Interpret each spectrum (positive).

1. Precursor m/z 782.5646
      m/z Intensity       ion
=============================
  184.073       100 C5H15NO4P+
  185.076        16
   85.102        11  C6H13+
  184.104        11
  779.535        10
  175.136        10
  302.799        10
  668.365         9
  157.123         9 C9H17O2+
  723.486         9
  146.978         8
  476.700         8
  403.790         8
  603.490         8 C38H68O3P+ (C6H13NO5 lost)
  371.811         8
  721.477         8
  587.237         8
  589.518         8 C38H69O4+ (C6H12NO4P lost)
  420.467         7
  453.785         7
  152.108         7 C9H14NO+
  345.149         7 C23H21O3+
  601.523         7
  665.644         7
  685.598         7
  405.317         7 C29H41O+
  725.586         7
  762.492         7
-> Tentatively the lipid PC 36:4 (C44H80NO8P, [M+H]+). Estimated probability 0.69. Retention time: 9.2 min.

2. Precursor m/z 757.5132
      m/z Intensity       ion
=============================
  184.073       100 C5H15NO4P+
  186.123        16
  175.131         9
  244.162         7
  117.087         6
  754.586         6
  185.075         6
  242.305         6
  264.184         6
  661.615         5
  599.509         5
  697.477         5 C39H70O8P+ (CH4N2O lost)
  141.072         5
  753.587         5
  389.251         5
  331.223         5 C16H31N2O5+
  291.231         5 C19H31O2+
  241.164         5
  305.280         5 C16H37N2O3+
  515.329         5
  506.325         4 C25H49NO7P+
  573.487         4
   86.091         4
  423.323         4
  189.042         4 C6H10N2O3P+
  192.137         4 C12H18NO+
  215.145         4 C15H19O+
  304.256         4
-> Tentatively the lipid PS O-34:5 (C40H70NO9P, [M+NH4]+). Estimated probability 0.65. Retention time: 9.6 min.

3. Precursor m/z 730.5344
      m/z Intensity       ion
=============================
  184.073       100 C5H15NO4P+
  591.533        35 C38H71O4+ (C2H6NO4P lost)
  592.539        15
  589.519        11 C38H69O4+ (C2H8NO4P lost)
  185.075        10
  686.439         9
   95.082         6
  283.278         5
   98.995         5
  592.620         5
  631.567         5
  727.231         4
  124.996         4
  265.186         4
  587.492         4
  115.075         4 C6H11O2+
  229.221         4
  225.167         4
  429.124         4
  111.124         4
  685.438         4
  698.472         4
   89.056         4
  175.128         4
  255.053         4
  137.127         3
  670.854         3
  713.811         3
-> Ion formula probably C40H77NO8P+. Likely class: Glycerophospholipids. Estimated probability 0.84. Retention time: 9.3 min.

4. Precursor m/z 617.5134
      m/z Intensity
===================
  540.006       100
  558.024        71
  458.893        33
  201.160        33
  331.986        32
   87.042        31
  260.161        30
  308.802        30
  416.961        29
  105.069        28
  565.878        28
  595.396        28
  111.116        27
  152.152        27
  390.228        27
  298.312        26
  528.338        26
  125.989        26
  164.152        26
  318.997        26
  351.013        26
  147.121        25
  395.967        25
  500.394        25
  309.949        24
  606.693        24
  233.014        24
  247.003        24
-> Ion formula probably C39H69O5+. Much of the strong signal is not assigned to this ion. Retention time: 10.3 min.

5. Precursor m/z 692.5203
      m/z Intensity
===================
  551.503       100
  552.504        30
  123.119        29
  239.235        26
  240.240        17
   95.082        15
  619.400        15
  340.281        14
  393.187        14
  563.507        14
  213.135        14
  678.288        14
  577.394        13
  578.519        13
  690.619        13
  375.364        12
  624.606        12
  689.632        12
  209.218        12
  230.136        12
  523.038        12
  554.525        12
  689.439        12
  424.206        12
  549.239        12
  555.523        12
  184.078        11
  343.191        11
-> Composition C37H75NO8P+; not identified further. Retention time: 9.3 min.

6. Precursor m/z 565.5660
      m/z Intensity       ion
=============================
  282.277       100 C18H36NO+
  310.308        96 C20H40NO+
  283.281        39
  299.304        39 C18H39N2O+
  309.329        21
  311.314        20
  426.418        17
  312.322        17
  284.297        15 C18H38NO+
  328.341        14
  327.338        14 C20H43N2O+
  425.399        13
  315.111        11
  311.178        11
  355.287        11
  421.251        11
  155.012        11
  251.141        11
  455.268        11
  299.341        10 C19H43N2+
  343.011        10
  166.129        10
  497.282        10
  377.177        10
  264.268         9 C18H34N+
  290.169         9
  368.087         9
  140.988         9
-> [M+H]+ of C36H72N2O2; a weak lead is N-[2-(hexadecanoylamino)ethyl]octadecanamide, CCCCCCCCCCCCCCCCCC(=O)NCCNC(=O)CCCCCCCCCCCCCCC or something close to it. This scan alone may not settle the call. Estimated probability 0.69. Retention time: 10.0 min.
Possible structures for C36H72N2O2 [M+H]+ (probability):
  N-[2-(hexadecanoylamino)ethyl]octadecanamide, CCCCCCCCCCCCCCCCCC(=O)NCCNC(=O)CCCCCCCCCCCCCCC (0.69)
  other (0.31)

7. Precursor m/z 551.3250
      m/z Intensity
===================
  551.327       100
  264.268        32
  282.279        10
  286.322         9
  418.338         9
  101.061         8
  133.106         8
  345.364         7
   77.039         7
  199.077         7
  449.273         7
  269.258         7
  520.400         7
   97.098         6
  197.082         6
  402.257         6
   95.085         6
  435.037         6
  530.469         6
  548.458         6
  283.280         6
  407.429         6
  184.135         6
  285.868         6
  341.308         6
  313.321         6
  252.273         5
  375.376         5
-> Small ions: 77.039 C6H5+. Retention time: 9.7 min.

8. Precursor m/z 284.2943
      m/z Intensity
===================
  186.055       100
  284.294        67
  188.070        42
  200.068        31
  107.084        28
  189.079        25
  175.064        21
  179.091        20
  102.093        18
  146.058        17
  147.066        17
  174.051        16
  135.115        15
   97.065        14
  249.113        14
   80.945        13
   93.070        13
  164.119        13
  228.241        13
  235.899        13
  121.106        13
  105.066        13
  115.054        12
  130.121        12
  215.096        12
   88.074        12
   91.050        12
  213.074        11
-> Ion formula probably C18H38NO+. Much of the strong signal is not assigned to this ion. Retention time: 9.1 min.

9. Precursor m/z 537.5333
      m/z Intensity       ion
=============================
  282.279       100 C18H36NO+
  299.309        34
  283.282        22
  281.294        21 C18H37N2+
  256.260        14
  300.308        13
  264.269        13 C18H34N+
  155.037        12
  250.250        11
   87.042        11
   96.078        11
  166.122        10 C10H16NO+
  261.175        10
  288.192        10
  195.133        10
  255.250         9
  371.163         9
  280.260         9
   81.072         9
  521.298         9
  535.326         9
  119.069         9
  284.304         9
  337.113         9
  518.538         9
  517.524         9
  291.811         8
  445.804         8
-> Ion formula probably C34H69N2O2+. This scan alone may not settle the call. Estimated probability 0.77. Retention time: 10.2 min.
Possible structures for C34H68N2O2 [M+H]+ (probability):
  N-[2-(hexadecanoylamino)ethyl]hexadecanamide, CCCCCCCCCCCCCCCC(=O)NCCNC(=O)CCCCCCCCCCCCCCC (0.14)
  2-hexyl-N-[2-(2-hexyldecanoylamino)ethyl]decanamide, CCCCCCCCC(CCCCCC)C(=O)NCCNC(=O)C(CCCCCC)CCCCCCCC (0.03)
  other (0.83)

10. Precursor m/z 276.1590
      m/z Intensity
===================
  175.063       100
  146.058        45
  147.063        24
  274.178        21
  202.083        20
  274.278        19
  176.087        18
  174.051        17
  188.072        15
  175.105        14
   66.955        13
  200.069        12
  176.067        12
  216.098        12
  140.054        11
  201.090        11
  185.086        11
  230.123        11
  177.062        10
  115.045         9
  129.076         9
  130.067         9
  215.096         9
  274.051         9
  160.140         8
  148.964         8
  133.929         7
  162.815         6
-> C16H22NO3+; most likely C16H21NO3 as [M+H]+. No structure assigned. Much of the strong signal is not assigned to this ion. Retention time: 9.5 min.

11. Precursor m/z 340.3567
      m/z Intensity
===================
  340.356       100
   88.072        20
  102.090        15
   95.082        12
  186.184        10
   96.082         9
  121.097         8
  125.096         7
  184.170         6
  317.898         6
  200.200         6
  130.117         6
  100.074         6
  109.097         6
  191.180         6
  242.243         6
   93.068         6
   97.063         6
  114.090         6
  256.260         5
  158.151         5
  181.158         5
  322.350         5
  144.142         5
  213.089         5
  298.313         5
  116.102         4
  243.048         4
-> Composition C22H46NO+; not identified further. Retention time: 10.7 min.

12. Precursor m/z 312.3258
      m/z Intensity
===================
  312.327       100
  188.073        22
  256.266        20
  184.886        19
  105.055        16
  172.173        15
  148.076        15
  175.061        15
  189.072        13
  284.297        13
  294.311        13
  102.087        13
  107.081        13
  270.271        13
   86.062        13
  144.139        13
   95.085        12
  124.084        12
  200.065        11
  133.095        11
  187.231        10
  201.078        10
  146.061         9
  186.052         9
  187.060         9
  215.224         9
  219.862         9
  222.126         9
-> Ion formula probably C20H42NO+. Much of the strong signal is not assigned to this ion. Retention time: 9.8 min.

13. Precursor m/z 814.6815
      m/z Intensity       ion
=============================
  184.073       100
  264.266        21
  117.088        18
  616.600        12
  577.523        11
  617.610        11
  124.997        11 C4HN2O3+
  634.615        11
  185.075         9
  619.611         9 C40H79N2O2+ (C6H14NO4P lost)
  796.686         8
  157.121         8
  674.624         8
  643.525         8
  753.959         8
  676.615         8
  391.325         8
  618.611         7
  797.676         7
  265.286         7
  364.864         7
  389.248         7
  126.000         7
  758.590         7
  132.104         7
  178.881         7
  137.101         7
  473.343         7 C26H50O5P+
-> Tentatively the lipid SM 41:3;O2 (C46H89N2O6P, [M+NH4]+). Estimated probability 0.58. Retention time: 10.1 min.

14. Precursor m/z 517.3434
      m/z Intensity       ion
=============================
  307.109       100 C16H20O4P+
  363.171        79 C20H28O4P+ (C11H22 lost)
  251.045        64 C12H12O4P+
  515.350        36
  364.176        22
  252.048        15
  308.108        14
  253.048        14
  514.533        13
  118.020        11
  421.255        11
  266.288        10
  194.997        10
  384.111         9
  514.567         9
  269.245         9
  309.112         8
  315.026         8
  421.226         8
   97.086         8
  331.234         8
  364.097         8
  472.496         8
  389.326         7
  349.358         7
  360.744         7
  181.087         7
  354.235         7
-> C31H50O4P+; most likely C31H49O4P as [M+H]+. No structure assigned. Likely class: Organic phosphoric acids and derivatives. This scan alone may not settle the call. Estimated probability 0.88. Retention time: 10.4 min.
Possible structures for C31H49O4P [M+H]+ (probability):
  CC(C)OP(=O)(Oc1ccc(C(C)(C)C)cc1C(C)(C)C)Oc1ccc(C(C)(C)C)cc1C(C)(C)C (in silico) (0.13)
  CCCOP(=O)(Oc1ccc(C(C)(C)C)cc1C(C)(C)C)Oc1ccc(C(C)(C)C)cc1C(C)(C)C (in silico) (0.06)
  other (0.81)

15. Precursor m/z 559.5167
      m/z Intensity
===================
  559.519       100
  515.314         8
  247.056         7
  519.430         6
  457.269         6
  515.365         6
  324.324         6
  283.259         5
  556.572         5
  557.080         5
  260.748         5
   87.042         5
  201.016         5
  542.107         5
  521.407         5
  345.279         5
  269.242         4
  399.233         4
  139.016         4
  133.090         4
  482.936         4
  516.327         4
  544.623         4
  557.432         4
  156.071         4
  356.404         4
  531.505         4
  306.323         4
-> Ion formula probably C34H68N2NaO2+. Another ion of the same compound would help confirm this. Retention time: 10.5 min.

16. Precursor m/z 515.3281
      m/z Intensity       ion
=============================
  403.202       100 C23H32O4P+ (C8H16 lost)
  347.141        84 C19H24O4P+ (C12H24 lost)
  291.078        55 C15H16O4P+
  459.268        27 C27H40O4P+ (C4H8 lost)
  197.033        25
  348.152        17
  460.264        15
  349.145        13
  245.256        11
  105.071        10   C8H9+
  404.117        10
  385.201        10
  311.297         9
  292.085         9
  198.049         9
  256.273         8
  326.392         8
  145.103         8
  170.046         8
  321.830         8
   95.087         8
  264.310         8
  174.143         8
  404.169         7
  247.106         7
  403.861         7
  405.198         7
   88.076         7
-> Ion formula probably C31H48O4P+. Estimated probability 0.58. Retention time: 9.5 min.

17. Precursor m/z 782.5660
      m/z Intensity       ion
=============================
  184.073       100
  782.566        33 C42H82NNaO8P+ precursor
  146.980        33
  723.487        20
  599.498        19
  577.515        15
  600.511        15
  597.480        13
  185.088        13
  780.555        12
   97.098        12
   86.094        10
  724.491        10
  600.504         9
  353.282         9
  343.099         8
  381.292         8
  602.518         8
  100.082         8
  393.301         8 C24H41O4+
  274.173         7
  478.329         7
  171.106         7
  640.348         7
  641.584         7 C41H78NaO3+ (CH4NO5P lost)
  780.629         7
   80.974         6  H2O3P+
  455.217         6 C21H37NaO7P+
-> Ion formula probably C42H82NNaO8P+. Likely class: Glycerophospholipids. Estimated probability 0.75. Retention time: 9.6 min.

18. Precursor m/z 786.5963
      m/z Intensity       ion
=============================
  184.073       100 C5H15NO4P+
  185.074        12
  186.074        12
  124.999         9 C2H6O4P+
  783.571         5
  111.857         4
  385.230         4
  425.242         3
  184.028         3
  261.162         3
  786.598         3 C44H85NO8P+ precursor
  782.562         3
  195.000         3
  348.214         3
  146.938         3
  513.332         3
  690.682         3
  412.314         3
   87.044         3
  190.900         3
  162.909         3
  237.070         3
  320.828         3
  632.930         3
  724.497         3
  375.684         3
  182.059         3
  647.632         3
-> Ion formula probably C44H85NO8P+. This scan alone may not settle the call. Estimated probability 0.64. Retention time: 9.3 min.

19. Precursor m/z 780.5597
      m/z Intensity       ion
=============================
   87.041       100
  200.119        89
  203.128        47 C10H19O4+
  233.174        37 C12H25O4+
  662.617        32
  261.174        28
  319.212        27
  117.089        26
  573.362        24
  175.139        24
  115.075        23 C6H11O2+
  229.140        23
  157.121        21
  206.143        18
  258.162        18
  618.513        17
  464.240        15 C21H39NO8P+
   87.060        15
  137.106        15
  284.709        15
  418.257        15
  288.182        15 C14H26NO5+
  345.734        15
  436.307        14 C25H42NO5+
  184.072        14 C5H15NO4P+
  287.181        14 C22H23+
  435.297        14
  627.615        14
-> Ion formula probably C44H79NO8P+. This scan alone may not settle the call. Estimated probability 0.72. Retention time: 10.4 min.

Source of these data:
Organism listed for the study: Homo sapiens
Acquired on: maXis
Preparation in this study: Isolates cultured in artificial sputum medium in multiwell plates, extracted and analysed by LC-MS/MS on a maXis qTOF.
Medium: artificial sputum medium
Material: culture
Project: CF Strains ASM Media
